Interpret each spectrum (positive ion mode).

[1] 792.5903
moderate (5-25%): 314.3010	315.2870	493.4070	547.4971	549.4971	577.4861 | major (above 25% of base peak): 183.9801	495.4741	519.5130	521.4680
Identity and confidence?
Ion formula probably C46H83NO7P+. This scan alone may not settle the call. It comes off at 39.4 min.

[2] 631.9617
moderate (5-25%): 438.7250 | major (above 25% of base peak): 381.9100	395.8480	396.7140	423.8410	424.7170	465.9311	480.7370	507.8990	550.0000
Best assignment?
Reads as inorganic or metal-containing ion. Estimated probability 0.65. It comes off at 39.5 min.

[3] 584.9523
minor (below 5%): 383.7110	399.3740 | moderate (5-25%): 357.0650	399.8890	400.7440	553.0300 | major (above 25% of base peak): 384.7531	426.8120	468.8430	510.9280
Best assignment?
Reads as inorganic or metal-containing ion. Estimated probability 0.65. It comes off at 39.4 min.

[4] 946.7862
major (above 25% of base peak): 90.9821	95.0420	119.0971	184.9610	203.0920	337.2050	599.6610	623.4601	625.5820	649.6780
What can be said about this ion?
Ion formula probably C61H104NO6+. Some main peaks are unassigned, so the spectrum may be mixed. It comes off at 39.4 min.

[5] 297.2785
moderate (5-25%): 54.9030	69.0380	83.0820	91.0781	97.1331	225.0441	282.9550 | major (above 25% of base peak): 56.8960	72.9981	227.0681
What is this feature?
Ion formula probably C19H37O2+. Some main peaks are unassigned, so the spectrum may be mixed. It comes off at 39.5 min.

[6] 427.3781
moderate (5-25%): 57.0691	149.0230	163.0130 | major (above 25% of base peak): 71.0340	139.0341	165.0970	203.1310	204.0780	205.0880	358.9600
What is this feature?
Ion formula probably C26H51O4+. Some main peaks are unassigned, so the spectrum may be mixed. It comes off at 39.5 min.

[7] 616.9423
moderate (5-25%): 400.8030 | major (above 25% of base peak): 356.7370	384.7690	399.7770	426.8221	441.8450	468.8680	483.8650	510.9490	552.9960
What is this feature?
Reads as inorganic or metal-containing ion. Estimated probability 0.65. It comes off at 39.5 min.

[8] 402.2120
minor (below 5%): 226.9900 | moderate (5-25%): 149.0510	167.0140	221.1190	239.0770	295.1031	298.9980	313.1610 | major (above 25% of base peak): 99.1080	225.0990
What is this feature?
Reads as siloxane background ion. This scan alone may not settle the call. Estimated probability 0.93. It comes off at 39.5 min.

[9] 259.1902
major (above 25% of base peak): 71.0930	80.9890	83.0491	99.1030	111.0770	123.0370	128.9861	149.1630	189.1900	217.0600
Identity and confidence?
Not annotated. It comes off at 39.4 min.

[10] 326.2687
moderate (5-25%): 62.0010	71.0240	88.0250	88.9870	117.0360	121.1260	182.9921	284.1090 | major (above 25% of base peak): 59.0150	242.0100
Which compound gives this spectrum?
Ion formula probably C19H36NO3+. Some main peaks are unassigned, so the spectrum may be mixed. It comes off at 39.4 min.

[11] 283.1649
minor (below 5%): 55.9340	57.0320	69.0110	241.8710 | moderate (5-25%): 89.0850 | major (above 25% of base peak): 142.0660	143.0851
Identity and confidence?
Ion formula probably C14H23N2O4+. This scan alone may not settle the call. It comes off at 39.4 min.

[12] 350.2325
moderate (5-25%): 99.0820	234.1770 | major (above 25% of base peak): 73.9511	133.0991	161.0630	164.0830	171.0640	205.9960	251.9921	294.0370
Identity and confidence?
Ion formula probably C20H32NO4+. Some main peaks are unassigned, so the spectrum may be mixed. It comes off at 39.5 min.

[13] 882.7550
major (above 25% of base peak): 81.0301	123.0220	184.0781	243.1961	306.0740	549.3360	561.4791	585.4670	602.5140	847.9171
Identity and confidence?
Ion formula probably C56H100NO6+. It comes off at 39.5 min.

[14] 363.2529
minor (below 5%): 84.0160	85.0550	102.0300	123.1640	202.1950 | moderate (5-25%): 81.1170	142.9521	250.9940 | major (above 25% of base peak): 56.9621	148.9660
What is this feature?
Ion formula probably C22H35O4+. This scan alone may not settle the call. Some main peaks are unassigned, so the spectrum may be mixed. It comes off at 39.4 min.

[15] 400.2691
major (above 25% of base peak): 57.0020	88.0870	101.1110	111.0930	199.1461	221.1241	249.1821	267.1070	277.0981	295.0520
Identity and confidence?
Ion formula probably C21H38NO6+. Some main peaks are unassigned, so the spectrum may be mixed. It comes off at 39.4 min.

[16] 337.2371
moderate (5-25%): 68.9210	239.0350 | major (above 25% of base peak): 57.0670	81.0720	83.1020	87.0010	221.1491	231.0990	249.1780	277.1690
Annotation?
Ion formula probably C20H33O4+. Some main peaks are unassigned, so the spectrum may be mixed. It comes off at 39.4 min.

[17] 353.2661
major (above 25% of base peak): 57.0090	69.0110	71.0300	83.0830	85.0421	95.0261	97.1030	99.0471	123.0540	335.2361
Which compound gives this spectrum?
No annotation. It comes off at 39.5 min.

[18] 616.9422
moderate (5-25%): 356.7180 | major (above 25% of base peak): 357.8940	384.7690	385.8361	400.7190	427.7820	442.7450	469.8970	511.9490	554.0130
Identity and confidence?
Reads as inorganic or metal-containing ion. Estimated probability 0.65. It comes off at 39.5 min.

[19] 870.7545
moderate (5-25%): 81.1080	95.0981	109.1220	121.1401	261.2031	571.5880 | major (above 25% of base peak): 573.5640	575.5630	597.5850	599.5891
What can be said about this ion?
Ion formula probably C55H100NO6+. It comes off at 39.5 min.

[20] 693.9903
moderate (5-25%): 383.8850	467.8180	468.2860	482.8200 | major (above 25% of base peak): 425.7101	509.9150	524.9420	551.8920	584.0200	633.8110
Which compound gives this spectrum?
Reads as inorganic or metal-containing ion. Estimated probability 0.65. It comes off at 39.4 min.

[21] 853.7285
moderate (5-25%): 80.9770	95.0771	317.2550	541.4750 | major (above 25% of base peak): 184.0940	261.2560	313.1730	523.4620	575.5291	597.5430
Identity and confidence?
Ion formula probably C55H97O6+. It comes off at 39.5 min.

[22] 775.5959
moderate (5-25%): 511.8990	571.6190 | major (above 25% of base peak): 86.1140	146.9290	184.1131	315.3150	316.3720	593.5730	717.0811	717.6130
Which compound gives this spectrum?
Probably PC 34:2, C42H80NO8P, as [M+NH4]+. It comes off at 39.5 min.

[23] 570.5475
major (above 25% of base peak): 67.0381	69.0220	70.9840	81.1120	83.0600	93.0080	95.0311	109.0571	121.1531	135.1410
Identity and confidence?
Unassigned. It comes off at 39.5 min.

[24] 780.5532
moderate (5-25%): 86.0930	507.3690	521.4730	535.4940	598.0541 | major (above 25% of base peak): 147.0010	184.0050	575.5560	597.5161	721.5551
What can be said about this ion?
Probably PC 34:2, C42H80NO8P, as [M+Na]+. Another ion of the same compound would help confirm this. Estimated probability 0.71. It comes off at 39.4 min.

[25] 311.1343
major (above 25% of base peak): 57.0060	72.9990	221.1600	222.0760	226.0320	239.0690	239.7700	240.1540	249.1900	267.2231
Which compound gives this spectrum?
Reads as siloxane background ion. This scan alone may not settle the call. Estimated probability 0.93. It comes off at 39.5 min.

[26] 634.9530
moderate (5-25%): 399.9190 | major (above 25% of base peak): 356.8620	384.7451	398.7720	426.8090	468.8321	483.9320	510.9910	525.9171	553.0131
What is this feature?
Reads as inorganic or metal-containing ion. Estimated probability 0.65. It comes off at 39.4 min.

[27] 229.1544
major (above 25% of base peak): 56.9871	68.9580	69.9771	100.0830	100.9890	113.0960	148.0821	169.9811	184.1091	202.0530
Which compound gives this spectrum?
Ion formula probably C11H21N2O3+. This scan alone may not settle the call. Some main peaks are unassigned, so the spectrum may be mixed. It comes off at 39.5 min.

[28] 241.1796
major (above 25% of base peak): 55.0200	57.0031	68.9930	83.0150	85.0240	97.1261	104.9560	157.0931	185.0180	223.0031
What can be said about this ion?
Unknown. It comes off at 39.5 min.

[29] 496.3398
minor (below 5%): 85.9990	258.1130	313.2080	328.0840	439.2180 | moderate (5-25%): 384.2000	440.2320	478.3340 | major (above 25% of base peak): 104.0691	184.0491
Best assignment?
Ion formula probably C24H51NO7P+. This scan alone may not settle the call. Estimated probability 0.70. It comes off at 39.4 min.

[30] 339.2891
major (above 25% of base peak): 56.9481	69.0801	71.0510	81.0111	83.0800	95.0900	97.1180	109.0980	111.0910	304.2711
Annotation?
No annotation. It comes off at 39.5 min.

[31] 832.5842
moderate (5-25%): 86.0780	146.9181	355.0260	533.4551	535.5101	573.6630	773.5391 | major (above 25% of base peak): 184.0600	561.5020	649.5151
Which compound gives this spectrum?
Ion formula probably C46H84NNaO8P+. This scan alone may not settle the call. Estimated probability 0.61. It comes off at 39.4 min.
Peaks: 184.0600 C8H10NO4+; 533.4551 C34H61O4+; 535.5101 C38H65N+•; 561.5020 C40H65O+

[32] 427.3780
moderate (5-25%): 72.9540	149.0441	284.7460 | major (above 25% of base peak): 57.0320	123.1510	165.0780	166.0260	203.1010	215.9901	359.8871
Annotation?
Ion formula probably C26H51O4+. This scan alone may not settle the call. Some main peaks are unassigned, so the spectrum may be mixed. It comes off at 39.5 min.

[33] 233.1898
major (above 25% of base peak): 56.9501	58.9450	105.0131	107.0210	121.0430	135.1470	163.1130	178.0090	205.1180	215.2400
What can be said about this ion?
No confident match or formula. It comes off at 39.4 min.

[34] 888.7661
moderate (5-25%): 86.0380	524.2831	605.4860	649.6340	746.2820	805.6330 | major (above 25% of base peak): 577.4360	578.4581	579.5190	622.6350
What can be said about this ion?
Ion formula probably C55H102NO7+. Another ion of the same compound would help confirm this. It comes off at 39.4 min.

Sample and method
Sample origin: Homo sapiens
Mass spectrometer: Orbitrap Eclipse
Preparation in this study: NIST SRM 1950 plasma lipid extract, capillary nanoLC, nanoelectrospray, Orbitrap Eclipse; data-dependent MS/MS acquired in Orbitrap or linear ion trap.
Method: MS/MS in quadrupole linear ion trap
Material: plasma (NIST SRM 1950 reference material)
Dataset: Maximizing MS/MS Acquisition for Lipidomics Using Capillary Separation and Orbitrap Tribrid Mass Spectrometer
